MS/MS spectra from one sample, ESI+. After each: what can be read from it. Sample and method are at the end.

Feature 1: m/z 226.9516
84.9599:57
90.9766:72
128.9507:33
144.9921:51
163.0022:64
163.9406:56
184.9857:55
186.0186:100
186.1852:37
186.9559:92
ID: Likely inorganic or metal-containing ion. Retention 4.8 min.

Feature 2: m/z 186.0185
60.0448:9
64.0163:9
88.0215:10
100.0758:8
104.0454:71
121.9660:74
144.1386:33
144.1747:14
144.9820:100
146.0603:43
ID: Small ions: 60.0448 C2H6NO+. Retention 4.8 min.

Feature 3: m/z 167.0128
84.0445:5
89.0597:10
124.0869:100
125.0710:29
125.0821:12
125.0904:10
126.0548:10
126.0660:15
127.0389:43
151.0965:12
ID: Unknown. Retention 4.8 min.

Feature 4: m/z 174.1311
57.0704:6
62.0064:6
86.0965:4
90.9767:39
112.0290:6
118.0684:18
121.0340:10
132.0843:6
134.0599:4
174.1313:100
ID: Ion formula probably C9H20NS+. A better scan would help confirm this. Retention 4.9 min.

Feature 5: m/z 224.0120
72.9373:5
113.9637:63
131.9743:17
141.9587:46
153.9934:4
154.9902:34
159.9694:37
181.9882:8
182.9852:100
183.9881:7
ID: Likely inorganic or metal-containing ion. Retention 4.9 min.

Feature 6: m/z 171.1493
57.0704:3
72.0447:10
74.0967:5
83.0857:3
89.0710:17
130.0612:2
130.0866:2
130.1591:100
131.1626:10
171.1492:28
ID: Ion formula probably C9H19N2O+. The call may need more than this one scan. Much of the strong signal is not assigned to this ion. Retention 4.9 min.

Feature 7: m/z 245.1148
57.0704:9 C4H9+
78.0486:5
98.8580:6
116.0529:40 C5H10NS+
123.8465:6
130.8464:6
172.1153:12 C9H18NS+ (loss of C2H3NS)
199.1799:7
204.0874:10 C9H18NS2+ (loss of C2H3N)
245.1150:100 precursor
ID: Ion formula probably C11H21N2S2+. Retention 4.9 min.
Candidates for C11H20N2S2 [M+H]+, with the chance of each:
- CCCCN(CCCC)C(=S)SCC#N (in silico), p=20%
- something else, p=80%

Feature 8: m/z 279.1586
57.0703:4
117.0697:4 C9H9+
149.0235:100 C8H5O3+
150.0266:13
191.0853:4
204.0446:3
233.1349:2
ID: Tentatively Dibutyl phthalate, CCCCOC(=O)c1ccccc1C(=O)OCCCC or a related isomer (C16H22O4, [M+H]+). Class: Benzene and substituted derivatives. Retention 4.9 min.
Candidates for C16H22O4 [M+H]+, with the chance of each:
- Dibutyl phthalate, CCCCOC(=O)c1ccccc1C(=O)OCCCC, p=62%
- Diisobutyl phthalate, CC(C)COC(=O)c1ccccc1C(=O)OCC(C)C, p=11%
- something else, p=27%

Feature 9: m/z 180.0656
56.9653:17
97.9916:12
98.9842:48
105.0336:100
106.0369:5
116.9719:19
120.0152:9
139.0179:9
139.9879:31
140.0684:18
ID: Ion formula C9H10NO3+; adduct and structure open. Much of the strong signal is not assigned to this ion. Retention 4.9 min.

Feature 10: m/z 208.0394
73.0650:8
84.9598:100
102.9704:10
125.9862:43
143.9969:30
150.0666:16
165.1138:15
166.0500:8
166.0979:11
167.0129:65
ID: Probably not a sample metabolite as such: calcium adduct ion, CaC7H10N3O2+. Retention 4.9 min.

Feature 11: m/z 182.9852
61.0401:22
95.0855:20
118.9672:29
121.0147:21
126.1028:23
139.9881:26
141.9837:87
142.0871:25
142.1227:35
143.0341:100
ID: Unknown. Retention 5.0 min.

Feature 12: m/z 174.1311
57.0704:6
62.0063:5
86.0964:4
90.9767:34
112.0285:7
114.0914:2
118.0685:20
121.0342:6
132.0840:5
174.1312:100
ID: Ion formula probably C9H20NS+. A better scan would help confirm this. Retention 5.0 min.

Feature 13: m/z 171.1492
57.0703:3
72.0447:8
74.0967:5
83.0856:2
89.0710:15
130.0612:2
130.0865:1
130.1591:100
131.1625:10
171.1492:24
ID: Ion formula probably C9H19N2O+. The call may need more than this one scan. Much of the strong signal is not assigned to this ion. Retention 5.0 min.

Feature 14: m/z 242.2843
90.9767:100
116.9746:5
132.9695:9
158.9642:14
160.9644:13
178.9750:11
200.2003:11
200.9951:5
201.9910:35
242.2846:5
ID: Ion formula probably C16H36N+. Much of the strong signal is not assigned to this ion. Retention 5.0 min.

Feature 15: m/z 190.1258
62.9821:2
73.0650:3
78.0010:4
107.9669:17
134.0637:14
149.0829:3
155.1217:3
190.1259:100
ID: C9H20NOS+; most likely C9H19NOS as [M+H]+. No structure assigned. Retention 5.1 min.

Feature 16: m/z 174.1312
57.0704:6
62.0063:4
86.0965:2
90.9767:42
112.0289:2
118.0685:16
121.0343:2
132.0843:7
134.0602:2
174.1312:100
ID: Ion formula probably C9H20NS+. A better scan would help confirm this. Retention 5.2 min.

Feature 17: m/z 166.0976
82.9451:8
85.0762:8 C4H9N2+ (loss of C4H3NO)
124.0870:100 C6H10N3+ (loss of C2H2O)
125.0710:25 C6H9N2O+ (loss of C2H3N)
125.0820:14
125.0907:6
126.0551:6
126.0661:11 C5H8N3O+ (loss of C3H4)
148.0871:5 C8H10N3+ (loss of H2O)
166.0975:25 precursor
ID: C8H12N3O+; most likely C8H11N3O as [M+H]+. No structure assigned. Retention 5.2 min.
Candidates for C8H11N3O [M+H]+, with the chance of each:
- N-(2,5-dimethylpyrimidin-4-yl)acetamide, CC(=O)Nc1nc(C)ncc1C (in silico), p=9%
- CC(=O)Nc1cnc(C)nc1C (in silico), p=4%
- CC(=O)Nc1nc(C)cnc1C (in silico), p=4%
- something else, p=83%

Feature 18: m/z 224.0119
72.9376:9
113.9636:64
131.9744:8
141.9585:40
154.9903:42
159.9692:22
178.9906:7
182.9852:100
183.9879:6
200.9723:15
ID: Likely inorganic or metal-containing ion. Retention 5.2 min.

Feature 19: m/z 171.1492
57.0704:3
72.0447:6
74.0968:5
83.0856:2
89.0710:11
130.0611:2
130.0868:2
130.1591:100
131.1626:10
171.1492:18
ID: Ion formula probably C9H19N2O+. The call may need more than this one scan. Much of the strong signal is not assigned to this ion. Retention 5.2 min.

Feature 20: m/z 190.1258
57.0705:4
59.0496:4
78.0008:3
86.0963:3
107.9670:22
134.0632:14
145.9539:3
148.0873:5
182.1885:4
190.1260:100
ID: Ion formula C9H20NOS+; adduct and structure open. Retention 5.2 min.

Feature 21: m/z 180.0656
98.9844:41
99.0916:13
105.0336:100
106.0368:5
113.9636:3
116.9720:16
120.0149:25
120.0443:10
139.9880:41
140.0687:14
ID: Tentatively Hippuric acid, O=C(O)CNC(=O)c1ccccc1 (C9H9NO3, [M+H]+). Much of the strong signal is not assigned to this ion. Retention 5.2 min.

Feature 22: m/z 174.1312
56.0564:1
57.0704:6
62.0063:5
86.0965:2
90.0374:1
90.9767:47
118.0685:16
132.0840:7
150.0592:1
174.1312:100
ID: Ion formula probably C9H20NS+. Retention 5.4 min.

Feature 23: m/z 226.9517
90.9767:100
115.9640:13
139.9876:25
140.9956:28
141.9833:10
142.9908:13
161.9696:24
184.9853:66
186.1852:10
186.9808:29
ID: Likely inorganic or metal-containing ion. Retention 5.4 min.

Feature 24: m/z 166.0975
82.9450:8
83.0605:6 C4H7N2+ (loss of C4H5NO)
85.0762:7 C4H9N2+ (loss of C4H3NO)
124.0870:100 C6H10N3+ (loss of C2H2O)
125.0709:23 C6H9N2O+ (loss of C2H3N)
125.0821:18
125.0903:7
126.0661:16 C5H8N3O+ (loss of C3H4)
148.0868:7 C8H10N3+ (loss of H2O)
166.0975:31 precursor
ID: C8H12N3O+; most likely C8H11N3O as [M+H]+. No structure assigned. Retention 5.4 min.
Candidates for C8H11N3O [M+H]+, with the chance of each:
- N-(2,5-dimethylpyrimidin-4-yl)acetamide, CC(=O)Nc1nc(C)ncc1C (in silico), p=9%
- CC(=O)Nc1cnc(C)nc1C (in silico), p=4%
- CC(=O)Nc1nc(C)cnc1C (in silico), p=4%
- something else, p=83%

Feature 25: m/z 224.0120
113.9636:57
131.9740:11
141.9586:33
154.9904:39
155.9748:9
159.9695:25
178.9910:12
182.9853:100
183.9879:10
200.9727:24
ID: Likely inorganic or metal-containing ion. Retention 5.4 min.

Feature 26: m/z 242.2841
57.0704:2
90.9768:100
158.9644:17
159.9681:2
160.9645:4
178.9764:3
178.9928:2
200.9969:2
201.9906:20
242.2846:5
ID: Ion formula probably C16H36N+. Much of the strong signal is not assigned to this ion. Retention 5.4 min.

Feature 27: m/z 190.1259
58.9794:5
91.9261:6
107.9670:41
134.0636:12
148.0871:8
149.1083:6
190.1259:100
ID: C9H20NOS+; most likely C9H19NOS as [M+H]+. No structure assigned. Retention 5.4 min.

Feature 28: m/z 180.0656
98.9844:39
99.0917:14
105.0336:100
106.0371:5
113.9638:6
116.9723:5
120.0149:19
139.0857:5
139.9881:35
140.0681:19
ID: Ion formula C9H10NO3+; adduct and structure open. Much of the strong signal is not assigned to this ion. Retention 5.4 min.

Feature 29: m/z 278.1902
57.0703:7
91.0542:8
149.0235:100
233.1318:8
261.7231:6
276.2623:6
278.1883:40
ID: Ion formula C20H24N+; adduct and structure open. Much of the strong signal is not assigned to this ion. Retention 5.5 min.

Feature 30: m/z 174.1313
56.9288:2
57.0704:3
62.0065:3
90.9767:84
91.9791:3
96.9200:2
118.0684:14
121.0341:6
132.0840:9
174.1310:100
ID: Ion formula probably C9H20NS+. Retention 5.5 min.

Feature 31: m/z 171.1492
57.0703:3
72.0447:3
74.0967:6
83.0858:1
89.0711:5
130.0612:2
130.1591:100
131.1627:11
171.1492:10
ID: Ion formula probably C9H19N2O+. The call may need more than this one scan. Much of the strong signal is not assigned to this ion. Retention 5.6 min.

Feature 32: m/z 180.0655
99.0917:20
105.0337:100 C7H5O+ (loss of C2H5NO2)
106.0372:7
120.0150:26
139.9880:6
140.0682:32
142.0394:6
ID: Ion formula C9H10NO3+; adduct and structure open. A better scan would help confirm this. Retention 5.6 min.

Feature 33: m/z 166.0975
83.0605:4
85.0762:9 C4H9N2+ (loss of C4H3NO)
124.0869:100 C6H10N3+ (loss of C2H2O)
125.0708:15 C6H9N2O+ (loss of C2H3N)
125.0821:13
125.0905:5
126.0569:3
126.0660:19 C5H8N3O+ (loss of C3H4)
126.0743:3
166.0972:32 precursor
ID: C8H12N3O+; most likely C8H11N3O as [M+H]+. No structure assigned. Retention 5.7 min.
Candidates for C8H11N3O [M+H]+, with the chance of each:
- N-(2,5-dimethylpyrimidin-4-yl)acetamide, CC(=O)Nc1nc(C)ncc1C (in silico), p=9%
- CC(=O)Nc1cnc(C)nc1C (in silico), p=4%
- CC(=O)Nc1nc(C)cnc1C (in silico), p=4%
- something else, p=83%

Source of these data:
MS platform: Q Exactive
Method: C18 RP-UHPLC, Q Exactive, positive mode
Run type: blank
